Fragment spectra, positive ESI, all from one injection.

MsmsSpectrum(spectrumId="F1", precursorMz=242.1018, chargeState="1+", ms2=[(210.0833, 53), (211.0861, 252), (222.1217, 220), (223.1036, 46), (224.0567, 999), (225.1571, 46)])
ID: Tentative composition C11H16NO5+. This scan alone may not settle the call. Some main peaks are unassigned, so the spectrum may be mixed. Eluted at 6.5 min.

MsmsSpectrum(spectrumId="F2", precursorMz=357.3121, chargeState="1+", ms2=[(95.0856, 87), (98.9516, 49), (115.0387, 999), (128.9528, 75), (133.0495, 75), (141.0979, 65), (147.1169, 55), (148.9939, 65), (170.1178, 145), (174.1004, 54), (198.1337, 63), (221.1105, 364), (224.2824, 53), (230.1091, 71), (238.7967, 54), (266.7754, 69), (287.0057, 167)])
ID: Low-mass fragments fit 170.1178 C9H16NO2+, 147.1169 C11H15+, 115.0387 C5H7O3+, 95.0856 C7H11+. No formula scored well. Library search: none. Eluted at 5.3 min.

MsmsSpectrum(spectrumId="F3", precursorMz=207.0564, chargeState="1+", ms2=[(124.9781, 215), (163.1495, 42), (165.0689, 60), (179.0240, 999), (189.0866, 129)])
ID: Ion formula C12H12ClO+; adduct and structure open. This scan alone may not settle the call. Some main peaks are unassigned, so the spectrum may be mixed. Eluted at 5.6 min.

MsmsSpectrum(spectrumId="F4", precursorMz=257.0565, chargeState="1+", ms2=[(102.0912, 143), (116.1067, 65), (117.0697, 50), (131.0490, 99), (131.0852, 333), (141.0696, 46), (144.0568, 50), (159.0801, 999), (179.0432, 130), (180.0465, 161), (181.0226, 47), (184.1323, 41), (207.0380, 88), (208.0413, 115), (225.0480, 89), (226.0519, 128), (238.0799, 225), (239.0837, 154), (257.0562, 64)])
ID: Precursor loses H3PO4 to 159.0801. Low-mass fragments fit 131.0852 C10H11+, 117.0697 C9H9+. No formula scored well. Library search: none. Eluted at 5.2 min.

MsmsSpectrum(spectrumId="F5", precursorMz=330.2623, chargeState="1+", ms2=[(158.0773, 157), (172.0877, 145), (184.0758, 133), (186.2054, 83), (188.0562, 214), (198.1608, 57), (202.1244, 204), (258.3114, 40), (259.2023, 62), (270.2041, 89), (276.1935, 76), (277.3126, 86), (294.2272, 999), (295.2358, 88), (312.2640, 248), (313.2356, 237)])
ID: Tentative composition C18H36NO4+. Some main peaks are unassigned, so the spectrum may be mixed. Eluted at 6.7 min.

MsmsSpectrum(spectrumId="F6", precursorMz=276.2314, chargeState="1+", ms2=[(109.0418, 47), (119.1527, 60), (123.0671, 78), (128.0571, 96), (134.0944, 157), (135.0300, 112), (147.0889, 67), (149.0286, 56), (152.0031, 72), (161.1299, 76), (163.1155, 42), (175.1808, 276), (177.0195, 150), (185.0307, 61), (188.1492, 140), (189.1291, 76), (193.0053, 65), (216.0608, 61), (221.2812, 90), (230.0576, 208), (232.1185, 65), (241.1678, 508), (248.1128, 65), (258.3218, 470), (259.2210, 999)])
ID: Ion formula C18H30NO+; adduct and structure open. This scan alone may not settle the call. Some main peaks are unassigned, so the spectrum may be mixed. Eluted at 6.2 min.

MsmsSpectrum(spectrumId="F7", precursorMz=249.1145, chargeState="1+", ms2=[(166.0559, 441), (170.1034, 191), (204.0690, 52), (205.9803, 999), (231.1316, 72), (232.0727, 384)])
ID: Ion formula C14H18ClN2+; adduct and structure open. This scan alone may not settle the call. Some main peaks are unassigned, so the spectrum may be mixed. Eluted at 6.0 min.

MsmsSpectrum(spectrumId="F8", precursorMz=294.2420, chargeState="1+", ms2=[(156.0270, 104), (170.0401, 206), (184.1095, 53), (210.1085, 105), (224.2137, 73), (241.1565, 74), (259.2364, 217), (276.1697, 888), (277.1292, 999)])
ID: Ion formula C18H32NO2+; adduct and structure open. This scan alone may not settle the call. Some main peaks are unassigned, so the spectrum may be mixed. Eluted at 5.4 min.

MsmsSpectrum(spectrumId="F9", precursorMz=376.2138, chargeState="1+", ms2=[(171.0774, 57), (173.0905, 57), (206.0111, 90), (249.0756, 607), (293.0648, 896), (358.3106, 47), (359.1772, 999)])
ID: Tentative composition C21H31ClN3O+. This scan alone may not settle the call. Eluted at 5.7 min.

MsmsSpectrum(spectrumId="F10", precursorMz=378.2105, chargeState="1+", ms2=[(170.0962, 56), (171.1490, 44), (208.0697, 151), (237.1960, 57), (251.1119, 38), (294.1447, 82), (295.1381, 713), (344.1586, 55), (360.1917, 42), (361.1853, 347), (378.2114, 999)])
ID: Precursor loses NH3 to 361.1853. Low-mass fragments fit 171.1490 C9H19N2O+, 170.0962 C12H12N+. Ranked ion formulas (unconfirmed): C16H29N5NaO4+ (84% of fragment height). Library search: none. Eluted at 5.9 min.

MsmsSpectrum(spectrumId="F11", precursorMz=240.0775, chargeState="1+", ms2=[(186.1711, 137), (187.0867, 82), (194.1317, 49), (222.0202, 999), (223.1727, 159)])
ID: Ion formula C12H15ClNO2+; adduct and structure open. This scan alone may not settle the call. Some main peaks are unassigned, so the spectrum may be mixed. Eluted at 5.9 min.

MsmsSpectrum(spectrumId="F12", precursorMz=406.2238, ms2=[(206.0726, 48, "C12H13ClN+"), (208.0881, 46, "C12H15ClN+"), (233.0836, 62, "C13H14ClN2+"), (249.0971, 27), (267.2063, 202, "C15H27N2O2+"), (305.1408, 54, "C17H22ClN2O+"), (306.1250, 30, "C17H21ClNO2+"), (323.1518, 219, "C17H24ClN2O2+ (loss of C5H9N)"), (371.1884, 37, "C22H28ClN2O+ (loss of H2O + NH3)"), (372.1714, 46), (388.2155, 483, "C22H31ClN3O+ (loss of H2O)"), (389.1985, 321, "C22H30ClN2O2+ (loss of NH3)"), (406.2251, 999, "C22H33ClN3O2+ (precursor)")])
ID: C22H33ClN3O2+; most likely C22H32ClN3O2 as [M+H]+. No structure assigned. Eluted at 5.3 min.

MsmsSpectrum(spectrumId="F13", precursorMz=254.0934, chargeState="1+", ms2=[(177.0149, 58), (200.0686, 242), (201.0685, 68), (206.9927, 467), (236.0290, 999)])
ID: Ion formula C13H17ClNO2+; adduct and structure open. This scan alone may not settle the call. Some main peaks are unassigned, so the spectrum may be mixed. Eluted at 6.2 min.

MsmsSpectrum(spectrumId="F14", precursorMz=313.2839, chargeState="1+", ms2=[(128.1432, 999, "C8H18N+"), (142.1588, 423, "C9H20N+"), (154.1224, 144, "C9H16NO+"), (171.1489, 407, "C9H19N2O+"), (186.1485, 46, "C10H20NO2+"), (313.2854, 80, "C18H37N2O2+ (precursor)")])
ID: Tentative composition C18H37N2O2+. Eluted at 5.5 min.

MsmsSpectrum(spectrumId="F15", precursorMz=447.1583, chargeState="1+", ms2=[(97.9550, 166, "CH2Cl2N+"), (99.0988, 215), (130.0079, 219), (149.0228, 999), (204.0776, 215, "C9H15ClNO2+"), (222.7864, 207), (233.0826, 464, "C13H14ClN2+"), (240.7605, 187), (249.1170, 267, "C13H23Cl2+"), (292.2223, 225), (333.8249, 186), (333.8708, 192), (337.0557, 217)])
ID: [2M+H]+ of C12H14ClNO, probably Norketamine, NC1(c2ccccc2Cl)CCCCC1=O. Another ion of the same compound would help confirm this. Eluted at 5.8 min.

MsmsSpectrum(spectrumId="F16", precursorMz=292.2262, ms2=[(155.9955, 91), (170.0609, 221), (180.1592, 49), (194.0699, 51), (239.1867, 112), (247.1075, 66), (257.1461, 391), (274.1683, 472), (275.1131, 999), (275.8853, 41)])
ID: Tentative composition C18H30NO2+. This scan alone may not settle the call. Some main peaks are unassigned, so the spectrum may be mixed. Eluted at 5.9 min.

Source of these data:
Organism: Mus musculus
MS platform: LTQ Orbitrap Velos
Sample metadata: extract: MPLEx chloroform/methanol, lipid phase; method: LC-MS/MS lipidomics, positive mode, C18 150 mm; material: brain cortex; treatment: mock (PBS); time: 4 days; strain: C57BL/6J
Data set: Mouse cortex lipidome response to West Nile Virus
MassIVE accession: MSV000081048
